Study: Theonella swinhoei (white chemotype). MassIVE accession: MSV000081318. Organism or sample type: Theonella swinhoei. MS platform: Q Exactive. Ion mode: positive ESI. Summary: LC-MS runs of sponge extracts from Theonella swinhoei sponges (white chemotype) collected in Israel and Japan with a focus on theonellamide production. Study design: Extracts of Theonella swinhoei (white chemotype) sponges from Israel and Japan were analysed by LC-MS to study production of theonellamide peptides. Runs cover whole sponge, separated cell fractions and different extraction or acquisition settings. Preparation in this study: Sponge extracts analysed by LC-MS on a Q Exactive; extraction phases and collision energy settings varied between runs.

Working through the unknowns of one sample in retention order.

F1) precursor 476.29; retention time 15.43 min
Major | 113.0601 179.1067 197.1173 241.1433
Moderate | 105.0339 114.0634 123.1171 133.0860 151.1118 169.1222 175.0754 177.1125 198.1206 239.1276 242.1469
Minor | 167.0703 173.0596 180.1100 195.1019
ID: By mass alone: 123.1171 C9H15+, 113.0601 C6H9O2+. No formula scored well. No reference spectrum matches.

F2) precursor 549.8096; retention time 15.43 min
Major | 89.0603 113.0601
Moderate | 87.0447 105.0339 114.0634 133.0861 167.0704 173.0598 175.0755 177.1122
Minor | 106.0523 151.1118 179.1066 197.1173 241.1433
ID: By mass alone: 113.0601 C6H9O2+, 89.0603 C4H9O2+, 87.0447 C4H7O2+. Commonly read as 89.0603 (polyethylene glycol unit), though other structures fit. No formula scored well. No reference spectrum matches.

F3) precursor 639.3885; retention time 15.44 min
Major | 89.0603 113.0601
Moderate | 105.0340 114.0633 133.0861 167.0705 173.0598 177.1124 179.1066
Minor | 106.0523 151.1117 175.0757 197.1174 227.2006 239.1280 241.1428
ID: By mass alone: 113.0601 C6H9O2+, 89.0603 C4H9O2+. Commonly read as 89.0603 (polyethylene glycol unit), though other structures fit. No formula scored well. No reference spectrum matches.

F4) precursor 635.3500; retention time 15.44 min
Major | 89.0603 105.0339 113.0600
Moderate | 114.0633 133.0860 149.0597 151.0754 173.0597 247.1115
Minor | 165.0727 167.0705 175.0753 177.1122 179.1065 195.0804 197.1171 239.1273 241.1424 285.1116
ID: By mass alone: 113.0600 C6H9O2+, 89.0603 C4H9O2+. Commonly read as 89.0603 (polyethylene glycol unit), though other structures fit. No formula scored well. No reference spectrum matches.

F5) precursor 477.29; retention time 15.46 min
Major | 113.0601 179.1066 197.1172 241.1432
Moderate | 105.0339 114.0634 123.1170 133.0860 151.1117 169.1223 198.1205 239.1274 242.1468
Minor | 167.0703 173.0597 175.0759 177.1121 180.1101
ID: By mass alone: 123.1170 C9H15+, 113.0601 C6H9O2+. No formula scored well. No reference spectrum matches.

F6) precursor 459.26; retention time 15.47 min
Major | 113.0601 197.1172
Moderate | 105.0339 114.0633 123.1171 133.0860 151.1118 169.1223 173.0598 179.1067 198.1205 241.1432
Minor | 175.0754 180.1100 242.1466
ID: By mass alone: 123.1171 C9H15+, 113.0601 C6H9O2+. No formula scored well. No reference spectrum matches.

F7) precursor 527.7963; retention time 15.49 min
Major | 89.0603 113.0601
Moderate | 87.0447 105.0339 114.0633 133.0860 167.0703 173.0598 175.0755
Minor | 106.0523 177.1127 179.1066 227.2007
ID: By mass alone: 113.0601 C6H9O2+, 89.0603 C4H9O2+, 87.0447 C4H7O2+. Commonly read as 89.0603 (polyethylene glycol unit), though other structures fit. No formula scored well. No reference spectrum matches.

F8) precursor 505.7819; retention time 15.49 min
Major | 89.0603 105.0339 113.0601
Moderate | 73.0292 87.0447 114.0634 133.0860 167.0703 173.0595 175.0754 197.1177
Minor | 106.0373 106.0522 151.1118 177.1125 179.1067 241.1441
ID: By mass alone: 113.0601 C6H9O2+, 89.0603 C4H9O2+, 87.0447 C4H7O2+, 73.0292 C3H5O2+. Commonly read as 89.0603 (polyethylene glycol unit), though other structures fit. No formula scored well. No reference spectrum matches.

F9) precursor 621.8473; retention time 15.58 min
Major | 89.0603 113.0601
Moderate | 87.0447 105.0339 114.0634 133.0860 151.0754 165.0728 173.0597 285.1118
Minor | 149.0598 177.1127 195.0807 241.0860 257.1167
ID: By mass alone: 113.0601 C6H9O2+, 89.0603 C4H9O2+, 87.0447 C4H7O2+. Commonly read as 89.0603 (polyethylene glycol unit), though other structures fit. No formula scored well. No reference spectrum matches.

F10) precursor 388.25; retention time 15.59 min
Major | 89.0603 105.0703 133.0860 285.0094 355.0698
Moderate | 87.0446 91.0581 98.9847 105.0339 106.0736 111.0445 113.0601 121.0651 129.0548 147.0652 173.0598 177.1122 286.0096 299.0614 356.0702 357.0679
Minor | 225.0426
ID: Likely siloxane background ion. This scan alone may not settle the call.

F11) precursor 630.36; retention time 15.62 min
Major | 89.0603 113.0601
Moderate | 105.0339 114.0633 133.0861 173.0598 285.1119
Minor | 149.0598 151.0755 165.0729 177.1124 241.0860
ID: By mass alone: 113.0601 C6H9O2+, 89.0603 C4H9O2+. Commonly read as 89.0603 (polyethylene glycol unit), though other structures fit. No formula scored well. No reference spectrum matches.

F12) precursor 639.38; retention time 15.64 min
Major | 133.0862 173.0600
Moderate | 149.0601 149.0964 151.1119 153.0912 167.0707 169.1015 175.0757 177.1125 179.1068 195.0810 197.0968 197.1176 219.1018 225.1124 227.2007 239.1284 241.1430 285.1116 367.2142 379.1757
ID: By mass alone: 169.1015 C13H13+. No formula scored well. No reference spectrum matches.

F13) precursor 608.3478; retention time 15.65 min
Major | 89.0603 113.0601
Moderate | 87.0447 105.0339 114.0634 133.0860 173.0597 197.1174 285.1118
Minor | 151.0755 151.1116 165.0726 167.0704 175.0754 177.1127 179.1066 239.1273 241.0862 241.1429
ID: By mass alone: 113.0601 C6H9O2+, 89.0603 C4H9O2+, 87.0447 C4H7O2+. Commonly read as 89.0603 (polyethylene glycol unit), though other structures fit. No formula scored well. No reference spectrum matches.

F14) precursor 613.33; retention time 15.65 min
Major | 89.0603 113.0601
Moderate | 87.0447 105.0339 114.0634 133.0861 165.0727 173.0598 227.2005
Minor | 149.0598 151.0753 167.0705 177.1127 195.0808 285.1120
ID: By mass alone: 113.0601 C6H9O2+, 89.0603 C4H9O2+, 87.0447 C4H7O2+. Commonly read as 89.0603 (polyethylene glycol unit), though other structures fit. No formula scored well. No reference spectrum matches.

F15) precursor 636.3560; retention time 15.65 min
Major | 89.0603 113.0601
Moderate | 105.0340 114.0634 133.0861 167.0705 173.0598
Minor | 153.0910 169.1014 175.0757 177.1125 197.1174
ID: By mass alone: 113.0601 C6H9O2+, 89.0603 C4H9O2+. Commonly read as 89.0603 (polyethylene glycol unit), though other structures fit. No formula scored well. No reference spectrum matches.

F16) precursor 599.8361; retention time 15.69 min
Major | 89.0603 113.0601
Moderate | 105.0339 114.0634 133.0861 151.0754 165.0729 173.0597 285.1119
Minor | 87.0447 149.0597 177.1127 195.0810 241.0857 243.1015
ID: By mass alone: 113.0601 C6H9O2+, 89.0603 C4H9O2+. Commonly read as 89.0603 (polyethylene glycol unit), though other structures fit. No formula scored well. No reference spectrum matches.

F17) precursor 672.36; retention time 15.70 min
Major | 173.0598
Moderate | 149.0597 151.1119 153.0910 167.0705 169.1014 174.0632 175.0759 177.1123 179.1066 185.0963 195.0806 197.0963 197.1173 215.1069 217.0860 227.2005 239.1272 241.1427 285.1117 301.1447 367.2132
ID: No formula scored well. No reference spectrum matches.

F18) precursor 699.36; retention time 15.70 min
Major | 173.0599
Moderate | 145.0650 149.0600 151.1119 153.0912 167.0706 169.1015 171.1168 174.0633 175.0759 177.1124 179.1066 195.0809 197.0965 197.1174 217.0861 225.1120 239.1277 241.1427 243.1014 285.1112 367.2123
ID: By mass alone: 169.1015 C13H13+. No formula scored well. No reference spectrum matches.

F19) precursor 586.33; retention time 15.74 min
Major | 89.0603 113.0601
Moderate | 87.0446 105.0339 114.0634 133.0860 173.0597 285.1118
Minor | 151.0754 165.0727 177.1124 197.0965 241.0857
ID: By mass alone: 113.0601 C6H9O2+, 89.0603 C4H9O2+, 87.0446 C4H7O2+. Commonly read as 89.0603 (polyethylene glycol unit), though other structures fit. No formula scored well. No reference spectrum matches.

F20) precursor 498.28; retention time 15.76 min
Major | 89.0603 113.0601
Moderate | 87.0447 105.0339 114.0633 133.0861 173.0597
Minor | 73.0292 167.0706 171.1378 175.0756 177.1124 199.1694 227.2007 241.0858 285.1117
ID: By mass alone: 113.0601 C6H9O2+, 89.0603 C4H9O2+, 87.0447 C4H7O2+. Commonly read as 89.0603 (polyethylene glycol unit), though other structures fit. No formula scored well. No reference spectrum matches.

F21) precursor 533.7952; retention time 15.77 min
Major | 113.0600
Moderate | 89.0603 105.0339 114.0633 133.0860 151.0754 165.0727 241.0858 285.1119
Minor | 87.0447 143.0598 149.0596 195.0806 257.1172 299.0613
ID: By mass alone: 113.0600 C6H9O2+, 89.0603 C4H9O2+. Commonly read as 89.0603 (polyethylene glycol unit), though other structures fit. No formula scored well. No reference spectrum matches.

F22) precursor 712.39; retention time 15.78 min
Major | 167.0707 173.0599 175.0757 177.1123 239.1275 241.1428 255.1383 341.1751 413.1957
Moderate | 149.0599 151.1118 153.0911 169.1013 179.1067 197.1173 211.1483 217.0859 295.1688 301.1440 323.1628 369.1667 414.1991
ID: No formula scored well. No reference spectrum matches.
